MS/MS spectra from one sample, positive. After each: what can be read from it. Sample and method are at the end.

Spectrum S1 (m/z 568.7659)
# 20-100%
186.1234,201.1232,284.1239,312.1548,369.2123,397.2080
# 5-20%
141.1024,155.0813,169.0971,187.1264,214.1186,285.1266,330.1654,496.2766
Small ions: 169.0971 C8H13N2O2+, 141.1024 C7H13N2O+. Formula: undetermined. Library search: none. Retention time: 397 s.

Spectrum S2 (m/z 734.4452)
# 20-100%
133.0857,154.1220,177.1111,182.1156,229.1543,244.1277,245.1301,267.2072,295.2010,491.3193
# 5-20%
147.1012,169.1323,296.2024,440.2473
Ion C36H60N7O9+, likely [M+H]+ of C36H59N7O9; structure open. Retention time: 399 s.
Assigned peaks: 147.1012 C7H15O3+ | 154.1220 C9H16NO+ | 229.1543 C11H21N2O3+ | 267.2072 C15H27N2O2+ | 295.2010 C16H27N2O3+

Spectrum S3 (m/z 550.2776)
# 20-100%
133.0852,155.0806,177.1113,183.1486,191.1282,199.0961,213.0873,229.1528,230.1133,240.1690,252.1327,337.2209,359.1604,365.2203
Formula: undetermined. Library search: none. Retention time: 400 s.

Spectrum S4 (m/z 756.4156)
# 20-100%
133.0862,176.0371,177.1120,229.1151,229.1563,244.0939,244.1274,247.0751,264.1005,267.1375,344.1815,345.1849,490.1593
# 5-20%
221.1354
Small ions: 133.0862 C6H13O3+. Formula: undetermined. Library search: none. Retention time: 401 s.

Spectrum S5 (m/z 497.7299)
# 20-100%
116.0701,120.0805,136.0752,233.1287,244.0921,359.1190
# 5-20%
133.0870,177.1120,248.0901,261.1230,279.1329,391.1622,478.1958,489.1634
Small ions: 120.0805 C8H10N+, 116.0701 C5H10NO2+. Formula: undetermined. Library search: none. Retention time: 402 s.

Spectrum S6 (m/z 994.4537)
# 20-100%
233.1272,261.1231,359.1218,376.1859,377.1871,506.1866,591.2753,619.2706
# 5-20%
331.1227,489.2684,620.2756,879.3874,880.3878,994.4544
Tentative composition C47H64N9O15+. Retention time: 405 s.
Assigned peaks: 233.1272 C13H17N2O2+ | 261.1231 C14H17N2O3+ | 994.4544 precursor

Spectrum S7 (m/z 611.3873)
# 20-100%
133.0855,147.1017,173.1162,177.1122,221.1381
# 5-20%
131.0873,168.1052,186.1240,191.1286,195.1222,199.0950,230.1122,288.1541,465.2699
Small ions: 147.1017 C7H15O3+. Formula: undetermined. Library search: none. Retention time: 405 s.

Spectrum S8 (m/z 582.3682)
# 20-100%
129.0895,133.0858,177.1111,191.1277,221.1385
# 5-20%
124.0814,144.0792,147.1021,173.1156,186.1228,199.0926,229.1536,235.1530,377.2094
Small ions: 147.1021 C7H15O3+, 133.0858 C6H13O3+. Formula: undetermined. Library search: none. Retention time: 407 s.

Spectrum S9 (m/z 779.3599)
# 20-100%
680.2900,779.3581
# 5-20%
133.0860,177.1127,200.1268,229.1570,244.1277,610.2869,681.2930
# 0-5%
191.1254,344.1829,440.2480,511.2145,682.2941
Tentative composition C37H52N6NaO11+. Another ion of the same compound would help confirm this. Retention time: 410 s.

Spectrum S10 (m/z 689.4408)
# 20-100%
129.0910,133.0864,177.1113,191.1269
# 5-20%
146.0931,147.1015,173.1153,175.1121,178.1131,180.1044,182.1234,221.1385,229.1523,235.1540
Small ions: 147.1015 C7H15O3+, 133.0864 C6H13O3+, 129.0910 C7H13O2+. Formula: undetermined. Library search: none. Retention time: 411 s.

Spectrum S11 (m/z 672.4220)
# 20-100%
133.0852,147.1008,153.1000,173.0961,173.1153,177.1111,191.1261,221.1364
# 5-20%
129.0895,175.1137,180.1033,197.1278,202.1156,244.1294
Formula: undetermined. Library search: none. Retention time: 421 s.

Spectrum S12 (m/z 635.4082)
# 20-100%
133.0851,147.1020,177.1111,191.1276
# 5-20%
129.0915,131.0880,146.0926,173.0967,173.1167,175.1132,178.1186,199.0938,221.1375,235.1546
Small ions: 147.1020 C7H15O3+, 129.0915 C7H13O2+. Formula: undetermined. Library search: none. Retention time: 422 s.

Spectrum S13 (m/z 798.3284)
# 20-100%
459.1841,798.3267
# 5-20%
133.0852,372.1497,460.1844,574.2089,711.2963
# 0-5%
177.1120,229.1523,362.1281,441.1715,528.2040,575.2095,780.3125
Ion C35H49N7NaO13+, likely [M+Na]+ of C35H49N7O13; structure open. Class: Polypeptides. Another ion of the same compound would help confirm this. Retention time: 426 s.
Assigned peaks: 133.0852 C6H13O3+ | 177.1120 C8H17O4+ | 229.1523 C9H22N2NaO3+ | 798.3267 precursor

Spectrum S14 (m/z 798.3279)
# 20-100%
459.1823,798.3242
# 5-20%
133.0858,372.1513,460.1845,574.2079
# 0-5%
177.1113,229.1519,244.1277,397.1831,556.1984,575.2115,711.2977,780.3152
Ion C35H49N7NaO13+, likely [M+Na]+ of C35H49N7O13; structure open. Class: Polypeptides. Another ion of the same compound would help confirm this. Retention time: 426 s.
Assigned peaks: 133.0858 C6H13O3+ | 229.1519 C9H22N2NaO3+ | 780.3152 C35H47N7NaO12+ | 798.3242 precursor

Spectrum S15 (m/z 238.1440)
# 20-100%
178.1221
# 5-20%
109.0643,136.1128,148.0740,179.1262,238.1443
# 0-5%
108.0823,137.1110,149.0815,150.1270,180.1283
Ion C13H20NO3+, likely [M+H]+ of C13H19NO3; structure open. This scan alone may not settle the call. Retention time: 430 s.
Assigned peaks: 109.0643 C7H9O+ | 136.1128 C9H14N+ | 178.1221 C11H16NO+ | 238.1443 precursor

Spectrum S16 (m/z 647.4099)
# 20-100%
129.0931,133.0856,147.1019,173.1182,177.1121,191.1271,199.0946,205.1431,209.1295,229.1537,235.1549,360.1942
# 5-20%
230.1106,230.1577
Small ions: 147.1019 C7H15O3+. Formula: undetermined. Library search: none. Retention time: 433 s.

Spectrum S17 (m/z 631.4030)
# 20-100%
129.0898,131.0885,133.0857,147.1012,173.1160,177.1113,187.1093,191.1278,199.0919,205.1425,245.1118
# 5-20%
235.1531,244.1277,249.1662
Small ions: 133.0857 C6H13O3+. Formula: undetermined. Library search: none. Retention time: 433 s.

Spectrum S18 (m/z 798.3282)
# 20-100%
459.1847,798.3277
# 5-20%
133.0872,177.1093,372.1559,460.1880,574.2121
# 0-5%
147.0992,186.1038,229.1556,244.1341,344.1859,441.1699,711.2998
Ion C35H49N7NaO13+, likely [M+Na]+ of C35H49N7O13; structure open. Class: Polypeptides. Another ion of the same compound would help confirm this. Retention time: 435 s.
Assigned peaks: 244.1341 C15H18NO2+ | 711.2998 C34H43N6O11+ | 798.3277 precursor

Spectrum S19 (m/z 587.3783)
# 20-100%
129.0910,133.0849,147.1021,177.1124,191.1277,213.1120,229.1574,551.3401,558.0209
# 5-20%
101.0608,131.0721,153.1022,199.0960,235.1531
Small ions: 153.1022 C8H13N2O+, 147.1021 C7H15O3+, 129.0910 C7H13O2+. Formula: undetermined. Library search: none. Retention time: 436 s.

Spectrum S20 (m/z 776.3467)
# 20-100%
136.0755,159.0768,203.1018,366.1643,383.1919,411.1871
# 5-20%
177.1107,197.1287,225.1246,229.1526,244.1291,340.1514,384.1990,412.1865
Ion C35H50N7O13+, likely [M+H]+ of C35H49N7O13; structure open. Class: Polypeptides. Retention time: 439 s.
Assigned peaks: 136.0755 C8H10NO+ | 159.0768 C6H11N2O3+ | 197.1287 C10H17N2O2+ | 203.1018 C8H15N2O4+

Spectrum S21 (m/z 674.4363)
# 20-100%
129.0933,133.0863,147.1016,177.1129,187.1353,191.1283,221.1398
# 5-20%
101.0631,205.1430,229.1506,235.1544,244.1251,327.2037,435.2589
Small ions: 147.1016 C7H15O3+, 133.0863 C6H13O3+. Formula: undetermined. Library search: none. Retention time: 440 s.

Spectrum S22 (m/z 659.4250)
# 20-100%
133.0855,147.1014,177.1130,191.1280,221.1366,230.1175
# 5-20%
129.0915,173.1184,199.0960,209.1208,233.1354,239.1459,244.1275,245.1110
Small ions: 147.1014 C7H15O3+, 129.0915 C7H13O2+. Formula: undetermined. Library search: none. Retention time: 444 s.

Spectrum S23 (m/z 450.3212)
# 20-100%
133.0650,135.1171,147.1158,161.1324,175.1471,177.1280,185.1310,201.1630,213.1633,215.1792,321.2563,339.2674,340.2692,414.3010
Tentatively Glycoursodeoxycholic acid, CC(CCC(=O)NCC(=O)O)C1CCC2C3C(O)CC4CC(O)CCC4(C)C3CCC12C (C26H43NO5, [M+H]+). Class: Steroids and steroid derivatives. Retention time: 446 s.
Candidates for C26H43NO5 [M+H]+, with the chance of each: 63% Glycoursodeoxycholic acid, CC(CCC(=O)NCC(=O)O)C1CCC2C3C(O)CC4CC(O)CCC4(C)C3CCC12C | 3% glycodeoxycholic acid, CC(CCC(=O)NCC(=O)O)C1CCC2C3CCC4CC(O)CCC4(C)C3CC(O)C12C | 34% something else
Assigned peaks: 133.0650 C9H9O+ | 135.1171 C10H15+ | 147.1158 C11H15+ | 161.1324 C12H17+ | 175.1471 C13H19+ | 177.1280 C12H17O+ | 201.1630 C15H21+ | 213.1633 C16H21+ | 215.1792 C16H23+ | 321.2563 C24H33+ | 339.2674 C24H35O+ | 414.3010 C26H40NO3+

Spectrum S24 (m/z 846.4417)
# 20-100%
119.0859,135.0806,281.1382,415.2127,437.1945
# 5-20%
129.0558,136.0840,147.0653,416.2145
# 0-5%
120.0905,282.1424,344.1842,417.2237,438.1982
Small ions: 135.0806 C9H11O+, 119.0859 C9H11+. Formula: undetermined. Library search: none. Retention time: 455 s.

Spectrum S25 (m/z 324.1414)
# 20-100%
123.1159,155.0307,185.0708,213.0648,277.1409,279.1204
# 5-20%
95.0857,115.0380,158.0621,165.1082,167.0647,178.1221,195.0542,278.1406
Ion C14H23NNaO6+, likely [M+Na]+ of C14H23NO6; structure open. Retention time: 458 s.

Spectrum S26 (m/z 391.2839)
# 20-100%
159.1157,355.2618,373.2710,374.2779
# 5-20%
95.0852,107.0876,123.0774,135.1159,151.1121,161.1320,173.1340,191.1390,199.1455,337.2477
The ion is C24H39O4+. Retention time: 463 s.

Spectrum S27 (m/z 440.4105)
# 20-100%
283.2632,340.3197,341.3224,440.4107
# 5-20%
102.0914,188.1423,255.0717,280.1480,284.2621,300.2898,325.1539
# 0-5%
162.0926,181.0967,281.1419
Ion C27H54NO3+, likely [M+H]+ of C27H53NO3; structure open. This scan alone may not settle the call. Retention time: 467 s.
Candidates for C27H53NO3 [M+H]+, with the chance of each: 16% CCCCCCCCCCCCCCCC(=O)OCCN1C(C)(C)CC(O)CC1(C)C (in silico) | 84% something else
Assigned peaks: 102.0914 C5H12NO+ | 188.1423 C13H18N+ | 283.2632 C18H35O2+ | 300.2898 C18H38NO2+ | 340.3197 C21H42NO2+ | 440.4107 precursor

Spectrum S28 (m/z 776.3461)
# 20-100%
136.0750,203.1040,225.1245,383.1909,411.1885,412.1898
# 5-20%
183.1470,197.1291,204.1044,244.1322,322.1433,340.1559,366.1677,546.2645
Ion C35H50N7O13+, likely [M+H]+ of C35H49N7O13; structure open. Class: Polypeptides. Retention time: 468 s.
Assigned peaks: 136.0750 C8H10NO+ | 197.1291 C10H17N2O2+ | 203.1040 C9H11N6+ | 244.1322 C15H18NO2+ | 322.1433 C20H20NO3+

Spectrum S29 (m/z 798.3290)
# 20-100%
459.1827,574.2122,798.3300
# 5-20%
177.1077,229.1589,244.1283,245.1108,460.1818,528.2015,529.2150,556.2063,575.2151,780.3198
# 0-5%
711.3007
Ion C35H49N7NaO13+, likely [M+Na]+ of C35H49N7O13; structure open. Class: Polypeptides. Another ion of the same compound would help confirm this. Retention time: 468 s.
Assigned peaks: 229.1589 C16H21O+ | 711.3007 C34H43N6O11+ | 780.3198 C35H47N7NaO12+ | 798.3300 precursor

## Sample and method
Species: Cutibacterium acnes
MS platform: maXis
Sample metadata: strain: KPA171202; medium: BHI with XAD16; material: culture XAD16 extract; extract: methanol-water (4:1); treatment: monoculture; setting: anaerobic; method: C18 reversed phase, maXis Q-TOF, ESI positive
Project: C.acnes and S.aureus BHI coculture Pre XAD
